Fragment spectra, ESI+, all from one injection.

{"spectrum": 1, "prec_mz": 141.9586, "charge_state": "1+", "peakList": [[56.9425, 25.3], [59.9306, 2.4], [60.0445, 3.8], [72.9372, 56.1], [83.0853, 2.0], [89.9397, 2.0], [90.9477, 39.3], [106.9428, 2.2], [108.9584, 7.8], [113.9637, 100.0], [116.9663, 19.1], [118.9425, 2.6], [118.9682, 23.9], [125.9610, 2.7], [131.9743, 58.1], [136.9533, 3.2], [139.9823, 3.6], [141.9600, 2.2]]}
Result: Reads as inorganic or metal-containing ion. (p = 0.80). tR 7.5 min.

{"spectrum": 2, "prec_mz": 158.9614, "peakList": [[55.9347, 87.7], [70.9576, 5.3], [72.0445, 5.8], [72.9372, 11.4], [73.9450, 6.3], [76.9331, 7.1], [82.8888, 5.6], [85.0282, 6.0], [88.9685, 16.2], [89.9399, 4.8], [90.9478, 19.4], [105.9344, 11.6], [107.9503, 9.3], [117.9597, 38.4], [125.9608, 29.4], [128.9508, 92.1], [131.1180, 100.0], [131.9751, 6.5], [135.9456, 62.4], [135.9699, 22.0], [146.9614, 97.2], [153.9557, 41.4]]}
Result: Reads as inorganic or metal-containing ion. (p = 0.80). tR 7.6 min.

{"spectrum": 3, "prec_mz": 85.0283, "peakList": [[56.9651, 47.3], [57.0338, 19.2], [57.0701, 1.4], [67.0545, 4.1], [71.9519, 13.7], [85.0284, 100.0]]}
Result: C4H5O2+; most likely C4H4O2 as [M+H]+. No structure assigned. tR 7.5 min.

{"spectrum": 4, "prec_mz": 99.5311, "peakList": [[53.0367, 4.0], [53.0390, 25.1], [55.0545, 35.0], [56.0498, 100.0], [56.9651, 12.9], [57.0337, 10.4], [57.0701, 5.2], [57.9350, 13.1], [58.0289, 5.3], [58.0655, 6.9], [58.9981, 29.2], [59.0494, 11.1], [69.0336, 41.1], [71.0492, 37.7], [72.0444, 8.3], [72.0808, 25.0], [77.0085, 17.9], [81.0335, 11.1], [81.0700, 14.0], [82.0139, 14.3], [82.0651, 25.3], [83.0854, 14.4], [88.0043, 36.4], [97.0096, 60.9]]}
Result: No confident formula. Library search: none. tR 7.6 min.

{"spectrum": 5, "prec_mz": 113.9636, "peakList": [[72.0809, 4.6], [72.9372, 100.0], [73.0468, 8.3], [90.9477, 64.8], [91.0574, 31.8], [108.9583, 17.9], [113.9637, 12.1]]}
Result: Probably not a sample metabolite as such: iron adduct ion, FeC2H4NO+. (p = 0.97). tR 7.6 min.

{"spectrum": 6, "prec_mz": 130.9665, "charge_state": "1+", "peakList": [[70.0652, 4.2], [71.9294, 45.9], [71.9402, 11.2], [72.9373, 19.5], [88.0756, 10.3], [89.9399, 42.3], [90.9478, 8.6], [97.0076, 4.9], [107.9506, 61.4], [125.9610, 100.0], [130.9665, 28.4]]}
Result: Reads as inorganic or metal-containing ion. (p = 0.80). tR 7.6 min.

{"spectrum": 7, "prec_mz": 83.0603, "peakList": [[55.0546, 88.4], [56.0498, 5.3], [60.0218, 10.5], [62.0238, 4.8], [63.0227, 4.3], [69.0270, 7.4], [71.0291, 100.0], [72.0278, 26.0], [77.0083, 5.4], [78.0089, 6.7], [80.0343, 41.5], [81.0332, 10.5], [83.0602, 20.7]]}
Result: C4H7N2+; most likely C4H6N2 as [M+H]+. No structure assigned. tR 7.5 min.

{"spectrum": 8, "prec_mz": 117.0545, "charge_state": "1+", "peakList": [[53.0387, 2.5], [56.9652, 2.6], [57.9350, 20.8], [69.0336, 100.0, "C4H5O+ (loss of CH4O2)"], [71.0492, 21.8, "C4H7O+ (loss of CH2O2)"], [71.0686, 3.0], [72.0444, 7.9], [72.9372, 2.4], [74.9378, 3.7], [75.9355, 5.3], [80.9450, 3.3], [98.9846, 2.5], [99.0440, 10.0, "C5H7O2+ (loss of H2O)"], [117.0544, 12.3, "precursor"]]}
Result: C5H9O3+; most likely C5H8O3 as [M+H]+. No structure assigned. A better scan would help confirm this. (p = 0.83). tR 7.7 min.

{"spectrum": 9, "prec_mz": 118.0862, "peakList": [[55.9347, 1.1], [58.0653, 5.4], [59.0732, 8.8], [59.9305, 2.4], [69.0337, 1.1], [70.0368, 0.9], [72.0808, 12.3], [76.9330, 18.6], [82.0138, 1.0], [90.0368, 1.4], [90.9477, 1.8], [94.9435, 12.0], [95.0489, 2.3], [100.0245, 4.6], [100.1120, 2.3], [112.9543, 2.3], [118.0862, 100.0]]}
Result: The ion is C5H12NO2+. tR 7.7 min.

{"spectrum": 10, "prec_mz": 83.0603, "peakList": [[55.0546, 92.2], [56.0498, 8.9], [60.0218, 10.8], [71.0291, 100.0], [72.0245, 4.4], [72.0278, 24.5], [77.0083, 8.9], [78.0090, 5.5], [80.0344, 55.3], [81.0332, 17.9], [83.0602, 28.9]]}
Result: C4H7N2+; most likely C4H6N2 as [M+H]+. No structure assigned. tR 7.6 min.

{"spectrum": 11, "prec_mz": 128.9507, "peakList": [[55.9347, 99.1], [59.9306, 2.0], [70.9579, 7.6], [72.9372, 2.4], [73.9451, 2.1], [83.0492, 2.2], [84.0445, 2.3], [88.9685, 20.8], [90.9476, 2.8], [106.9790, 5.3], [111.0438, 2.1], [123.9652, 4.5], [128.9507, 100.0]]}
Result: Reads as inorganic or metal-containing ion. (p = 0.80). tR 7.5 min.

{"spectrum": 12, "prec_mz": 117.0545, "charge_state": "1+", "peakList": [[56.9651, 3.6], [57.0339, 3.6], [57.9351, 25.8], [69.0336, 100.0, "C4H5O+ (loss of CH4O2)"], [71.0492, 17.5, "C4H7O+ (loss of CH2O2)"], [72.0444, 8.7], [74.9375, 5.0], [75.9352, 5.2], [81.0336, 2.3], [92.0810, 5.7], [93.9460, 3.5], [99.0441, 14.1, "C5H7O2+ (loss of H2O)"], [101.0837, 2.1], [117.0546, 11.8, "precursor"]]}
Result: C5H9O3+; most likely C5H8O3 as [M+H]+. No structure assigned. (p = 0.85). tR 7.6 min.
Chance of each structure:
- 3,7-dioxabicyclo[4.1.0]heptan-5-ol, OC1COCC2OC12 as [M+H]+, p=5%
- 2,5-Anhydro-xylitol, OCC1OCC(O)C1O as [M+H-H2O]+, p=4%
- 2-(hydroxymethyl)-2,3-dihydrofuran-3-ol, OCC1OC=CC1O as [M+H]+, p=4%
- 2,6-dioxabicyclo[3.2.0]heptan-4-ol, OC1COC2COC12 as [M+H]+, p=3%
- none of these, p=84%

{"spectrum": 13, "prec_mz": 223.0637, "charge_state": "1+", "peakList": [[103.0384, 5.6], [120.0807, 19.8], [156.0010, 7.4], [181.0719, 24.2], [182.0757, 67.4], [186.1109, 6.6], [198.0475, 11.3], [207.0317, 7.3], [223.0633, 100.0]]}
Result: Small ions: 120.0807 C8H10N+, 103.0384 C4H7O3+. Often a marker: 120.0807 (phenylalanine immonium); isomers are possible. No confident formula. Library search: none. tR 7.7 min.

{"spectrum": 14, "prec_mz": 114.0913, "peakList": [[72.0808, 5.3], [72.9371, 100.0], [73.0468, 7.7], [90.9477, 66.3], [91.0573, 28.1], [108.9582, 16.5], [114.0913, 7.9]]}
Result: The ion is C6H12NO+. Another ion of the same compound would help confirm this. Some main peaks are unassigned, so the spectrum may be mixed. tR 7.6 min.

{"spectrum": 15, "prec_mz": 152.0707, "charge_state": "1+", "peakList": [[59.0732, 3.8], [107.9597, 5.7], [110.0601, 57.9, "C6H8NO+ (loss of C2H2O)"], [152.0705, 100.0, "precursor"]]}
Result: Likely Acetaminophen, CC(=O)Nc1ccc(O)cc1 (C8H9NO2, [M+H]+). (p = 0.73). tR 7.7 min.
Chance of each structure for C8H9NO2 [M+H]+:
- Acetaminophen, CC(=O)Nc1ccc(O)cc1, p=73%
- none of these, p=27%

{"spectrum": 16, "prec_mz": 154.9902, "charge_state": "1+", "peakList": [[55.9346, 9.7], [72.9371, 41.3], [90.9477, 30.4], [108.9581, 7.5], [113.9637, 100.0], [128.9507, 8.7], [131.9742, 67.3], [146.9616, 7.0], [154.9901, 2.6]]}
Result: Reads as inorganic or metal-containing ion. (p = 0.80). tR 7.6 min.

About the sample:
Organism: Homo sapiens
Material: breast milk
Method: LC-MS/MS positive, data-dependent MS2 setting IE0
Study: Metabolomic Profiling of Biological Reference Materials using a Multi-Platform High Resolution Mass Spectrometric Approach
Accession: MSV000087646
